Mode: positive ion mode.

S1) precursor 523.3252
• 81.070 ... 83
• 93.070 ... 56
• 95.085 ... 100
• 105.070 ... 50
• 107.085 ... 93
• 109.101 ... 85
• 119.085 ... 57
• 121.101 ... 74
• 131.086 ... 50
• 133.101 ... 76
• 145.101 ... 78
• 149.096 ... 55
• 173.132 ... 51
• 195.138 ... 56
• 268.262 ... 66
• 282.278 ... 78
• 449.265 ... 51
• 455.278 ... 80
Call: Likely formula C29H46O8 ([M+H]+, ion C29H47O8+). It comes off at 11.1 min.
Ranked candidates for C29H46O8 [M+H]+: CCC(OC)C(C)C1OC1C(O)C(C)C=CC=C(C)C1OC(=O)CC(O)CCC(C)(O)C(=O)C=CC1C (0.32) | CCC(O)C(C)C1OC1CC(C)C=CC=C(C)C1OC(=O)CC(O)CCC(C)(O)C(OC=O)C=CC1C (0.09) | other (0.59)
Annotated peaks: 455.278 C28H39O5+ | 195.138 C12H19O2+ | 173.132 C13H17+ | 149.096 C10H13O+ | 131.086 C10H11+ | 119.085 C9H11+ | 109.101 C8H13+ | 107.085 C8H11+ | 105.070 C8H9+ | 95.085 C7H11+ | 93.070 C7H9+ | 81.070 C6H9+
